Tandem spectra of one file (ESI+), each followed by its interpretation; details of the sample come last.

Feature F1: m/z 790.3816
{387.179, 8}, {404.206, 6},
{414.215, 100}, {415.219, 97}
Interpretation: Composition C44H56NO12+; not identified further. This ion alone may not settle the call. Elutes at 34 s.

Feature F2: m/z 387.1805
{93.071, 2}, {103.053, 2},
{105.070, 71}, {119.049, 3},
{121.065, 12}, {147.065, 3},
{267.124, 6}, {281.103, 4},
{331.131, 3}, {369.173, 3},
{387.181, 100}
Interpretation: Likely formula C22H26O6 ([M+H]+, ion C22H27O6+). Elutes at 38 s.
Structure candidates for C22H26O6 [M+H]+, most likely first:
  Cc1ccc(C2OC3COC(c4ccc(C)cc4)OC3C(C(O)CO)O2)cc1 (0.51)
  Cc1ccc(C2OCC(C3OC(c4ccc(C)cc4)OC3C(O)CO)O2)cc1 (0.05)
  Cc1ccc(C2OCC(C(O)C(O)C3COC(c4ccc(C)cc4)O3)O2)cc1 (0.04)
  none of these (0.40)
Peaks:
  105.070 = C8H9+
  121.065 = C8H9O+
  147.065 = C6H11O4+
  281.103 = C14H17O6+
  387.181 = precursor

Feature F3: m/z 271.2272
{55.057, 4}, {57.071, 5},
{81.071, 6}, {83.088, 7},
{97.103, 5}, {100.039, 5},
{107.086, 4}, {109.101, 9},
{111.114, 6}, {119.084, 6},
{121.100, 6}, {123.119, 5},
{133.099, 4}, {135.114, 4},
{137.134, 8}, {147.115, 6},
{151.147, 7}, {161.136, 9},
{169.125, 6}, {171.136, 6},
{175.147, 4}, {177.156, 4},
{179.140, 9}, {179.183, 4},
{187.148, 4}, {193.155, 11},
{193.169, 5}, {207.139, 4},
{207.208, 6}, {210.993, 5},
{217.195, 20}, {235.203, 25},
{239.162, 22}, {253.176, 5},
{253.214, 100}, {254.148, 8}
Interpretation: Candidate ion formulas, none certain: C16H31O3+ (score 0.89, explains 30%). Under C16H31O3+: fragments: 253.214 C16H29O2+, 217.195 C16H25+, 187.148 C14H19+, 175.147 C13H19+, 119.084 C9H11+, 109.101 C8H13+. Mass differences fit 3 H2O to 217.195. Elutes at 43 s.

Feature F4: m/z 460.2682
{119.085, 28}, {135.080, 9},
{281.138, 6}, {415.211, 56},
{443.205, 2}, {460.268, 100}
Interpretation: Ion formula probably C26H38NO6+. Elutes at 44 s.
Peaks:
  119.085 = C9H11+
  135.080 = C9H11O+
  281.138 = C15H21O5+
  415.211 = C24H31O6+
  460.268 = precursor

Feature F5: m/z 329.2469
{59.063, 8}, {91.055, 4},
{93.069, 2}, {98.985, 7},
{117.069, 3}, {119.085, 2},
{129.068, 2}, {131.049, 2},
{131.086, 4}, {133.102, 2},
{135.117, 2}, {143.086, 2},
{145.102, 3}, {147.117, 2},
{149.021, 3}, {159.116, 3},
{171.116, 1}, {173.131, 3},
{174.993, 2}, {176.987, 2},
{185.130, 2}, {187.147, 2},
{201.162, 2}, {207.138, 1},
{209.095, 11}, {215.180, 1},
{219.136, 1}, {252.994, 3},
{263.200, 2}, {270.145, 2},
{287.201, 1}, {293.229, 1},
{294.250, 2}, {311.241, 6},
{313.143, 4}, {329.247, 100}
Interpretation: Ion formula probably C22H33O2+. This scan alone may not settle the call. Elutes at 48 s.

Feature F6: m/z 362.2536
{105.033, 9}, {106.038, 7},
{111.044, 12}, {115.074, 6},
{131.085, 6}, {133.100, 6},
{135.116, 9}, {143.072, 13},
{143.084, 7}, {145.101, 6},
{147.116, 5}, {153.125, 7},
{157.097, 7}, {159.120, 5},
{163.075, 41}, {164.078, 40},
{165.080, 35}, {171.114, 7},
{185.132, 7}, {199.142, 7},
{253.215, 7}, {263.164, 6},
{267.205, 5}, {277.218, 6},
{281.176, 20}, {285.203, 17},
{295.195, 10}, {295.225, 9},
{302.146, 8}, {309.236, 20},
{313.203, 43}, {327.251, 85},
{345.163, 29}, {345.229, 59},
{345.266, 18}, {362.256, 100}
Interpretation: By mass alone: 145.101 C11H13+, 143.084 C11H11+, 135.116 C10H15+, 131.085 C10H11+. Elutes at 49 s.

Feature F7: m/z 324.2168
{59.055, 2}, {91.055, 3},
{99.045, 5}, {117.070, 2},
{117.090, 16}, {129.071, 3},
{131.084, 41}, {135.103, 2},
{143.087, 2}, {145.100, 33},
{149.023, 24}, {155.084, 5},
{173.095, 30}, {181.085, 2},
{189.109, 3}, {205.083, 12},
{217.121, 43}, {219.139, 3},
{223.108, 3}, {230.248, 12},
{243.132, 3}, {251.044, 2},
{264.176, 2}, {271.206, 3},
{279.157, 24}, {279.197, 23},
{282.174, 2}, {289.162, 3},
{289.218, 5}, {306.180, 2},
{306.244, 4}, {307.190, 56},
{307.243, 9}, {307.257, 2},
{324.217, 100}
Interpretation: Ion formula probably C18H30NO4+. Elutes at 51 s.
Peaks:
  91.055 = C7H7+
  99.045 = C5H7O2+
  117.090 = C6H13O2+
  131.084 = C10H11+
  145.100 = C11H13+
  149.023 = C8H5O3+
  173.095 = C12H13O+
  219.139 = C14H19O2+
  279.157 = C16H23O4+
  307.190 = C18H27O4+
  324.217 = precursor

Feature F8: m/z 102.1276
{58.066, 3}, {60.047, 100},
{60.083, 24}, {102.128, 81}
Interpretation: Ion formula probably C6H16N+. Elutes at 52 s.

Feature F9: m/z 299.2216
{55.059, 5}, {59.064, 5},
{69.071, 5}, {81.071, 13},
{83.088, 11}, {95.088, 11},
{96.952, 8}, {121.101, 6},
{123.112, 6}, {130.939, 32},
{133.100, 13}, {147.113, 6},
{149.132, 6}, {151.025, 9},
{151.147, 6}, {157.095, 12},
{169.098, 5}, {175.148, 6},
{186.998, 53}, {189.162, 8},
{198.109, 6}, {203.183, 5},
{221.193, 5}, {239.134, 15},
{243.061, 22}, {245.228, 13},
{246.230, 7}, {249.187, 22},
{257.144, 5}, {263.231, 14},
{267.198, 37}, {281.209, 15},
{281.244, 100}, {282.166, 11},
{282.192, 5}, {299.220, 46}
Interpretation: Mass differences fit H2O to 281.209. By mass alone: 151.147 C11H19+, 149.132 C11H17+, 121.101 C9H13+. Elutes at 53 s.

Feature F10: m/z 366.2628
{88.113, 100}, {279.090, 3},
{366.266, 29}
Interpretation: Ion formula probably C21H36NO4+. Elutes at 54 s.
Structure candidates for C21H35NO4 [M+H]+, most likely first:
  CCCCCCCCCCCCNC(Cc1ccc(O)c(O)c1)C(=O)O (0.05)
  none of these (0.95)
Peaks:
  88.113 = C5H14N+
  366.266 = precursor

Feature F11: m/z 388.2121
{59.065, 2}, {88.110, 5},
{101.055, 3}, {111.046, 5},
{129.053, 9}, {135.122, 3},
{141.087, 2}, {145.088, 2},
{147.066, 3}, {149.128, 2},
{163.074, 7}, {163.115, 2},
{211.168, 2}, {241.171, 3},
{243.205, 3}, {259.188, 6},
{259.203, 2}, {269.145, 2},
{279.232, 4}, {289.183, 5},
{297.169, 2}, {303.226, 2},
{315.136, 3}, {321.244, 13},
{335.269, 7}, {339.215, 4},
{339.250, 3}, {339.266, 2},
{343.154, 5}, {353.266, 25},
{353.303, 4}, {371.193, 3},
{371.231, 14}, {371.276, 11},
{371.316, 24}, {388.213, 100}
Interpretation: Ion formula probably C22H30NO5+. Elutes at 57 s.

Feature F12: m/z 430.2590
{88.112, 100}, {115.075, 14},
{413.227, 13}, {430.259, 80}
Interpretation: Candidate ion formulas, none certain: C25H36NO5+ (score 0.61, explains 57%). Under C25H36NO5+: fragments: 115.075 C6H11O2+, 88.112 C5H14N+. Elutes at 57 s.

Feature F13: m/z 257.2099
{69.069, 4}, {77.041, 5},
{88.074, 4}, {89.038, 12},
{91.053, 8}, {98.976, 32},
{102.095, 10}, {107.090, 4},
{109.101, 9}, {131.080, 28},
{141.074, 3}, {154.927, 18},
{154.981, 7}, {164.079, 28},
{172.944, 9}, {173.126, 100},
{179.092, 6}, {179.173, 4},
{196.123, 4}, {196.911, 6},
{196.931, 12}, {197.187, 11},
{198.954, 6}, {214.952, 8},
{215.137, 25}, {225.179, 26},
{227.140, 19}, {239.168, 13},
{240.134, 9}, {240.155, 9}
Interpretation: Mass differences fit C2H4O2 to 197.187. By mass alone: 109.101 C8H13+. Elutes at 58 s.

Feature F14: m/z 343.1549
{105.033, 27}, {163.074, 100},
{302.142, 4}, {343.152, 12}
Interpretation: Tentatively Di(propylene glycol) dibenzoate, CC(COCC(C)OC(=O)c1ccccc1)OC(=O)c1ccccc1 (C20H22O5, [M+H]+). Class: Benzene and substituted derivatives. Elutes at 59 s.
Structure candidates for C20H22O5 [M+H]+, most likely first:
  Di(propylene glycol) dibenzoate, CC(COCC(C)OC(=O)c1ccccc1)OC(=O)c1ccccc1 (0.69)
  2-(2-benzoyloxypropoxy)propyl benzoate, CC(COC(=O)c1ccccc1)OCC(C)OC(=O)c1ccccc1 (0.09)
  3-(3-benzoyloxypropoxy)propyl benzoate, O=C(OCCCOCCCOC(=O)c1ccccc1)c1ccccc1 (0.08)
  2-(1-benzoyloxypropan-2-yloxy)propyl benzoate, CC(COC(=O)c1ccccc1)OC(C)COC(=O)c1ccccc1 (0.08)
  none of these (0.06)
Peaks:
  105.033 = C7H5O+
  163.074 = C10H11O2+
  343.152 = precursor

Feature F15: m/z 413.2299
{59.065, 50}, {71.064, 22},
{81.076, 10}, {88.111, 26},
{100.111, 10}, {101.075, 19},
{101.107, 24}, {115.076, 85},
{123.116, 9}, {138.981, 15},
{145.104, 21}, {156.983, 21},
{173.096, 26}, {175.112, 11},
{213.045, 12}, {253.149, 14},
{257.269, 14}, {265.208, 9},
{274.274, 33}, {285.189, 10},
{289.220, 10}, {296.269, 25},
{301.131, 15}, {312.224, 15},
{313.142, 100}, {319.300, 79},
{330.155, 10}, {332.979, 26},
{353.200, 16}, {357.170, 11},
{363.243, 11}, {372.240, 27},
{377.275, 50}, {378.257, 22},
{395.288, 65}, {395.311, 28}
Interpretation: By mass alone: 123.116 C9H15+, 101.107 C5H13N2+, 100.111 C6H14N+, 88.111 C5H14N+. Elutes at 59 s.

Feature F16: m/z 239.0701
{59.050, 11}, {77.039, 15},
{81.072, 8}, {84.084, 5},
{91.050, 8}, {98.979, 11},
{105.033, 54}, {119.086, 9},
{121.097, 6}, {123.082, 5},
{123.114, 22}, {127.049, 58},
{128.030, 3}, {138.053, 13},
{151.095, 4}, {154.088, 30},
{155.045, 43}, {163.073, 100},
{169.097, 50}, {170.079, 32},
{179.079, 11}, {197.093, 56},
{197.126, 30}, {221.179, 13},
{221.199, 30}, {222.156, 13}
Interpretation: Ion formula probably C15H11O3+. This spectrum alone may not be enough to confirm it. Elutes at 60 s.

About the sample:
Species: Mus musculus
Run details: method: QTOF positive mode; material: macrophages; treatment: palmitate + oleate; genotype: wild type
Data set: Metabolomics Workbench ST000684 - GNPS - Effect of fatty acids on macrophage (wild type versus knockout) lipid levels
